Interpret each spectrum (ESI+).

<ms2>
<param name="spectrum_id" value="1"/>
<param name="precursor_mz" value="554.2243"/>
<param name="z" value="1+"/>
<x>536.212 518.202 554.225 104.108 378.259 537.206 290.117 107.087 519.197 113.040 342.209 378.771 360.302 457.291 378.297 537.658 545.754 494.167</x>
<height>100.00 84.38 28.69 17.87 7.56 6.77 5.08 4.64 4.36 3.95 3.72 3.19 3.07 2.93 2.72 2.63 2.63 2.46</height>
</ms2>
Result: Precursor loses H2O to 536.212, 2 H2O to 518.202. Small ions: 104.108 C5H14NO+. Possible markers: 104.108 (choline).

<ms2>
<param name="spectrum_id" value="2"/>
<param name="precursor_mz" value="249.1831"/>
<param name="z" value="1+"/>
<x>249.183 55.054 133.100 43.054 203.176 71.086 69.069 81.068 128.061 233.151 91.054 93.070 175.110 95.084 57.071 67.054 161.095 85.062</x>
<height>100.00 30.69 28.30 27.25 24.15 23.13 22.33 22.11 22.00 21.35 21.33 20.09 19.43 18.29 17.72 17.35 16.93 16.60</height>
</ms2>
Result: Candidate ion formulas, none certain: C16H25O2+ (81% of fragment height). Small ions: 133.100 C10H13+, 93.070 C7H9+, 91.054 C7H7+, 71.086 C5H11+, 69.069 C5H9+, 57.071 C4H9+, 55.054 C4H7+, 43.054 C3H7+. Possible markers: 91.054 (benzyl or tropylium).

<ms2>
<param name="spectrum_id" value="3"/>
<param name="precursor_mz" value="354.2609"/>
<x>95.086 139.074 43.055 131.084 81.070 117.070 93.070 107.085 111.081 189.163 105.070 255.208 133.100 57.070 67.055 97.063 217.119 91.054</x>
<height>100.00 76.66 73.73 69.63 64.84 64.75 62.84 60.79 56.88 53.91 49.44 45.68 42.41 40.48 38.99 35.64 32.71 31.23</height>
<annotation>"C7H11+" "C8H11O2+" "C3H7+" "C10H11+" "C6H9+" "C9H9+" "C7H9+" "C8H11+" "C7H11O+" "C14H21+" "C8H9+" "" "" "C4H9+" "C5H7+" "" "" "C7H7+"</annotation>
</ms2>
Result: Best ion formula, uncertain: C20H36NO4+. Confidence 0.66.

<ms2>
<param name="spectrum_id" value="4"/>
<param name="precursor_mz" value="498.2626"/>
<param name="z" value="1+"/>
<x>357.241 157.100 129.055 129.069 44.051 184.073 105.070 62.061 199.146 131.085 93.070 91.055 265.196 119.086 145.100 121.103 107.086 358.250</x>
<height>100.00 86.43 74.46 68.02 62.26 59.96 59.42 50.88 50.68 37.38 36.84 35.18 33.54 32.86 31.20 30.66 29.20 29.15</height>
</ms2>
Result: Small ions: 119.086 C9H11+, 107.086 C8H11+, 105.070 C8H9+, 93.070 C7H9+, 62.061 C2H8NO+, 44.051 C2H6N+.

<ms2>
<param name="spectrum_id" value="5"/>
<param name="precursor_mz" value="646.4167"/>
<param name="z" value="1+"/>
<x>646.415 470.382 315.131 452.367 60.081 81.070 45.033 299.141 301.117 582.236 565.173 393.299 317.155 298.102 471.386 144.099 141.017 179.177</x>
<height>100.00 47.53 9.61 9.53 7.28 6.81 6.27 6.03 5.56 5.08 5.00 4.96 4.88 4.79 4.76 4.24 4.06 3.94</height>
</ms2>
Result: Precursor loses C6H8O6 to 470.382. Small ions: 81.070 C6H9+, 60.081 C3H10N+, 45.033 C2H5O+.

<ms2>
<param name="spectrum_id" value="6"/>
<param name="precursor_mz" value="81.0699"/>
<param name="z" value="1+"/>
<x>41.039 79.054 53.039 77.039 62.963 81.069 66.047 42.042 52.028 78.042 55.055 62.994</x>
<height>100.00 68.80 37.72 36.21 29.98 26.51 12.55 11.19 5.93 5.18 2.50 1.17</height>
<annotation>"C3H5+" "" "C4H5+" "" "" "precursor" "" "" "" "" "" ""</annotation>
</ms2>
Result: Best ion formula, uncertain: C6H9+. Confidence 0.73.

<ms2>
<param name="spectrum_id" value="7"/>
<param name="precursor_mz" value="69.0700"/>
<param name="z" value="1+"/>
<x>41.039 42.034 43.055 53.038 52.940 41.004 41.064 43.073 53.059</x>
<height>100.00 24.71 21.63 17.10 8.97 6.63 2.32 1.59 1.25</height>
<annotation>"C3H5+" "" "C3H7+" "C4H5+" "" "" "" "" ""</annotation>
</ms2>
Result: The ion is C5H9+. Possibly formed in the source. Confidence 0.98.

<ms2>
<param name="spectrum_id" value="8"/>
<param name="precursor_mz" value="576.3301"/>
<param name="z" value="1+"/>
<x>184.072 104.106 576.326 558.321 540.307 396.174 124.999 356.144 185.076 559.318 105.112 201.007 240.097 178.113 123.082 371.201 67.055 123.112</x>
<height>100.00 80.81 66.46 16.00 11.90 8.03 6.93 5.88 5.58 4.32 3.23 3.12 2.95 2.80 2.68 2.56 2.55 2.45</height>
<annotation>"C5H15NO4P+" "C5H14NO+" "precursor" "C28H49NO8P+" "C28H47NO7P+" "" "C2H6O4P+" "C13H27NO8P+" "" "" "" "" "" "" "" "" "" ""</annotation>
</ms2>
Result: Tentatively the lipid LPC 20:4;O2 (C28H50NO9P, [M+H]+). Confidence 0.67.

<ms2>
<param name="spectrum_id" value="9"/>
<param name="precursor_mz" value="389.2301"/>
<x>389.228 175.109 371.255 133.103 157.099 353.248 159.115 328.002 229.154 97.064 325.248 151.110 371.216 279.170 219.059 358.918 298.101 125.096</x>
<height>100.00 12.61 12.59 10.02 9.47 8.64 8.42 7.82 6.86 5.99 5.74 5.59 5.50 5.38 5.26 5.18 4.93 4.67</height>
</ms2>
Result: Not annotated.

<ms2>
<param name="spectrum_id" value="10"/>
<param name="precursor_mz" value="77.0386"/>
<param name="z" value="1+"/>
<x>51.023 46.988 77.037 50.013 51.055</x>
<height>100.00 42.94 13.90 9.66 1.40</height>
<annotation>"C4H3+" "" "" "" ""</annotation>
</ms2>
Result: Best ion formula, uncertain: C6H5+. Confidence 0.81.

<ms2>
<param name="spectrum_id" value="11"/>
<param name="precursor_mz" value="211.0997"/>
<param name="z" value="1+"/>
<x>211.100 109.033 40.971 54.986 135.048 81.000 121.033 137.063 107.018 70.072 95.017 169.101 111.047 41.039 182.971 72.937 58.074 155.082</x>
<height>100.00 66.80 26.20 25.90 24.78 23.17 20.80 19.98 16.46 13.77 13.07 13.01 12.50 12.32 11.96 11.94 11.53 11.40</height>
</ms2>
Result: Small ions: 169.101 C13H13+, 41.039 C3H5+.

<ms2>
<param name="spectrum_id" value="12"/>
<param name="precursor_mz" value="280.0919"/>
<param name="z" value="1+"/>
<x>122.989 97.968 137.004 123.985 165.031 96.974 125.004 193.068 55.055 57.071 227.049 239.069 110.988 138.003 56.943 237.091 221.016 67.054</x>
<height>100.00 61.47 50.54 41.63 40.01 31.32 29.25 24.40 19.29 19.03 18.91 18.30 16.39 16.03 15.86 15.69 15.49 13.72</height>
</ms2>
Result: Small ions: 67.054 C5H7+, 57.071 C4H9+, 55.055 C4H7+.

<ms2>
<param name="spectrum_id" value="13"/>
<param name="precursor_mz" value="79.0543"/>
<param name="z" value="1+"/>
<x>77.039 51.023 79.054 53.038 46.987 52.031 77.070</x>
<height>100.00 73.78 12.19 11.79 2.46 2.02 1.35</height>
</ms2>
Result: Best ion formula, uncertain: C6H7+.

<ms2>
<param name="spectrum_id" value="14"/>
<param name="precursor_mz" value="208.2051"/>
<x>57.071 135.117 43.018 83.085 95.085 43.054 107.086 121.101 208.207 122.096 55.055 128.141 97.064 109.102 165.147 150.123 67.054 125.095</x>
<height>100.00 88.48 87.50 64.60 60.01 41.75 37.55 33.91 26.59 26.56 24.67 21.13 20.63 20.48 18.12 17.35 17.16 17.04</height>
<annotation>"C4H9+" "C10H15+" "" "C6H11+" "C7H11+" "C3H7+" "C8H11+" "C9H13+" "precursor" "C8H12N+" "C4H7+" "" "" "C8H13+" "" "" "C5H7+" ""</annotation>
</ms2>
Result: Best ion formula, uncertain: C14H26N+. Confidence 0.79.

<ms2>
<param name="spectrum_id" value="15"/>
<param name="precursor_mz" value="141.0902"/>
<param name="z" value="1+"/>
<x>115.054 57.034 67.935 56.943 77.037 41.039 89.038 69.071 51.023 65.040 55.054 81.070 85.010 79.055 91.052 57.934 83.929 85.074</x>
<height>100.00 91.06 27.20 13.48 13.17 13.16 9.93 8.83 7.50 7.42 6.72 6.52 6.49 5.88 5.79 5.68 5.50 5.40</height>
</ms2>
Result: Best ion formula, uncertain: C8H13O2+.

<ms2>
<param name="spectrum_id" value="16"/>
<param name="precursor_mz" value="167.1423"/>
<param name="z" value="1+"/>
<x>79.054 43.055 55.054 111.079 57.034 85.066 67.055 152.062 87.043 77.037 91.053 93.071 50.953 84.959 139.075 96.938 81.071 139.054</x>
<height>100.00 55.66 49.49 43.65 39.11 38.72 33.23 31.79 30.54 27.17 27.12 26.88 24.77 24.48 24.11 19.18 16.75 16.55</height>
<annotation>"C6H7+" "C3H7+" "C4H7+" "C7H11O+" "C3H5O+" "C5H9O+" "C5H7+" "" "" "C6H5+" "C7H7+" "" "" "" "" "" "" ""</annotation>
</ms2>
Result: C11H19O+; most likely C11H18O as [M+H]+. No structure assigned. Confidence 0.82.

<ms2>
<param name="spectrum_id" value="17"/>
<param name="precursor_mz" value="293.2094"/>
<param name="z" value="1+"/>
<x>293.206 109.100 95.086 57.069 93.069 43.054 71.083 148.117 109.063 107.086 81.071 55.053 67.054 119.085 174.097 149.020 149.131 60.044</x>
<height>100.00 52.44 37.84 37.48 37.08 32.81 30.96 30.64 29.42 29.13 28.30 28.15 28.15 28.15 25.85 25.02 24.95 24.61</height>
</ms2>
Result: Small ions: 119.085 C9H11+, 107.086 C8H11+, 95.086 C7H11+, 93.069 C7H9+, 81.071 C6H9+, 67.054 C5H7+, 60.044 C2H6NO+, 57.069 C4H9+, 55.053 C4H7+, 43.054 C3H7+.

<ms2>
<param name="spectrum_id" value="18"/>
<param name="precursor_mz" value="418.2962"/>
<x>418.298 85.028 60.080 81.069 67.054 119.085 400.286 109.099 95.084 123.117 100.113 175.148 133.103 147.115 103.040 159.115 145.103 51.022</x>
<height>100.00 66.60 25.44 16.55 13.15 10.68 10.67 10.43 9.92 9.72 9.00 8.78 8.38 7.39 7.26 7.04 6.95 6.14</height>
<annotation>"precursor" "C4H5O2+" "C3H10N+" "C6H9+" "C5H7+" "C9H11+" "C25H38NO3+" "" "C7H11+" "C9H15+" "" "C13H19+" "" "" "C4H7O3+" "C12H15+" "" "C4H3+"</annotation>
</ms2>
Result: Tentatively the lipid CAR 18:5 (C25H39NO4, [M+H]+). Confidence 0.63.

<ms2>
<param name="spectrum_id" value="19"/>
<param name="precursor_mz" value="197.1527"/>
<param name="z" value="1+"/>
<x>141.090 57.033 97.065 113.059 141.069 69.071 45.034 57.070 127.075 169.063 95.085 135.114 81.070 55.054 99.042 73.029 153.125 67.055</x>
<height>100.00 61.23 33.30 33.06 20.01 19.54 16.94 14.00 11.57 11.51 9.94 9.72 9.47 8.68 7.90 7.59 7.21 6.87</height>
<annotation>"C8H13O2+" "C3H5O+" "C6H9O+" "C6H9O2+" "" "C5H9+" "C2H5O+" "C4H9+" "C7H11O2+" "" "C7H11+" "" "C6H9+" "C4H7+" "" "C3H5O2+" "" "C5H7+"</annotation>
</ms2>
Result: C12H21O2+; most likely C12H20O2 as [M+H]+. No structure assigned. Confidence 0.84.

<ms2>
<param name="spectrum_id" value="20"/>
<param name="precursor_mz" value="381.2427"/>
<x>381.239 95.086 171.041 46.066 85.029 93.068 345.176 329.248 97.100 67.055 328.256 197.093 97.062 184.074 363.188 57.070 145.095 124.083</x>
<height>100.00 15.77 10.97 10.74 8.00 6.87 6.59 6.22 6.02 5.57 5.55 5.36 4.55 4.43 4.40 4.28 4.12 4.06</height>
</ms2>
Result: Small ions: 97.100 C7H13+, 95.086 C7H11+, 85.029 C4H5O2+, 67.055 C5H7+, 57.070 C4H9+, 46.066 C2H8N+.

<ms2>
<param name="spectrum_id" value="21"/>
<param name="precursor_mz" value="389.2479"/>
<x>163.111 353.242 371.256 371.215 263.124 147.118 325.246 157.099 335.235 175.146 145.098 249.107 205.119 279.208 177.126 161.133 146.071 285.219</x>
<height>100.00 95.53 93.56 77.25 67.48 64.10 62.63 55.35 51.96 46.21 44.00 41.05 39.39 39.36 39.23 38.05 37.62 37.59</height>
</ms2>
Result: Small ions: 161.133 C12H17+.

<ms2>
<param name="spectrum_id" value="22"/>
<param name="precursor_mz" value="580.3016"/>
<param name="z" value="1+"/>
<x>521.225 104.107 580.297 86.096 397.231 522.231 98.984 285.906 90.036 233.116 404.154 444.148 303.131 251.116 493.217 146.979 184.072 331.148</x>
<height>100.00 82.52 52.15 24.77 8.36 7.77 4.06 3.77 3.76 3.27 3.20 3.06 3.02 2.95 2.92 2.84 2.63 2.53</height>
<annotation>"C25H39NaO8P+" "C5H14NO+" "precursor" "C5H12N+" "" "" "" "" "" "" "" "" "" "" "" "" "" ""</annotation>
</ms2>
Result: C28H48NNaO8P+; most likely C28H48NO8P as [M+Na]+. No structure assigned. Class: Glycerophospholipids. Confidence 0.85.

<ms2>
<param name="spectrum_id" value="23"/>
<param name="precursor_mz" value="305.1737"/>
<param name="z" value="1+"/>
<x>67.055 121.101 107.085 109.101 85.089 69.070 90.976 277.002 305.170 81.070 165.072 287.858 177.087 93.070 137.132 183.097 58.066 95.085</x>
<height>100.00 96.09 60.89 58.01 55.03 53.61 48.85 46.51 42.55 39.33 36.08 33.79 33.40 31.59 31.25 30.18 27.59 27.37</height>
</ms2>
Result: Best ion formula, uncertain: C18H25O4+.

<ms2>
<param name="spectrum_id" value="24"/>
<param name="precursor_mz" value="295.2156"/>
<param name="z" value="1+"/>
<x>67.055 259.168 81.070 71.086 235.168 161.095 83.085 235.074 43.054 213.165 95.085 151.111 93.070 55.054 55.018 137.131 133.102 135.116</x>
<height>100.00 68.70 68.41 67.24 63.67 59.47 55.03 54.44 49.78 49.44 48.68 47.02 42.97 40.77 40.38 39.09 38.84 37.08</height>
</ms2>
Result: Small ions: 135.116 C10H15+, 133.102 C10H13+, 93.070 C7H9+, 83.085 C6H11+, 81.070 C6H9+, 71.086 C5H11+, 67.055 C5H7+, 55.054 C4H7+, 55.018 C3H3O+, 43.054 C3H7+.

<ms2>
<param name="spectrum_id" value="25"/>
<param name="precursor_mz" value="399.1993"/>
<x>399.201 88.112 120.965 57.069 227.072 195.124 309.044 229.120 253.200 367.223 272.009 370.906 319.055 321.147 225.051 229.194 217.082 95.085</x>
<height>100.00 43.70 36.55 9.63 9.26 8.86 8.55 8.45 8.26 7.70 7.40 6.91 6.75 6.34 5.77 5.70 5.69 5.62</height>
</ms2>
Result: Small ions: 95.085 C7H11+, 88.112 C5H14N+, 57.069 C4H9+.

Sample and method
Source: Homo sapiens
Acquired on: 6545 Q-TOF LC/MS
Title: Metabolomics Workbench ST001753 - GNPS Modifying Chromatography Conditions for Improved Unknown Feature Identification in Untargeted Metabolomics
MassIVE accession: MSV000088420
